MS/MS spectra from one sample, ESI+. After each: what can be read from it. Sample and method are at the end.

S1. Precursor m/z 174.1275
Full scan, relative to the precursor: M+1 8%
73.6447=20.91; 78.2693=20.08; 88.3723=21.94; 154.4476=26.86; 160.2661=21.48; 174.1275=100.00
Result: Best ion formula, uncertain: C12H16N+. This scan alone may not settle the call. Some main peaks are unassigned, so the spectrum may be mixed. Elutes at 156 s. Collision energy 40.

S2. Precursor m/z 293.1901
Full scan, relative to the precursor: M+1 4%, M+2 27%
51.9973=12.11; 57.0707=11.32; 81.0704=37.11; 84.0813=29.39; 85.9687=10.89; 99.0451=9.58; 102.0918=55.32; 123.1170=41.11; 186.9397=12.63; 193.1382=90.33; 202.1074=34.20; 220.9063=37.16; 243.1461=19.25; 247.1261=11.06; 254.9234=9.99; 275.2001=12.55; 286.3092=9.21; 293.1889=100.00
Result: Reads as multiply charged ion. Another ion of the same compound would help confirm this. Estimated probability 0.90. Elutes at 170 s. Collision energy 40.

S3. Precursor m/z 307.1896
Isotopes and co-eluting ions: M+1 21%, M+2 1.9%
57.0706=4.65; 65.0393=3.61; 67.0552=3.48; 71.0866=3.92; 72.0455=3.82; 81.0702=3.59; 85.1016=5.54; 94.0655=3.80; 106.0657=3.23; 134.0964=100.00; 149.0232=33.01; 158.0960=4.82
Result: Best ion formula, uncertain: C18H27O4+. The call may need more than this one scan. Some main peaks are unassigned, so the spectrum may be mixed. Elutes at 168 s. Collision energy 40.

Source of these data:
Mass spectrometer: Thermo Q Exactive Orbitrap
Material: DMEM with 10% fetal bovine serum
Run type: medium control
Run details: group: DON; chromatography: HILIC; SeQuant ZIC-pHILIC 5um polymer, 150x2.1mm
Project: Identifying a tryptophan derivative in hydrogen peroxide-treated cell culture medium
Repository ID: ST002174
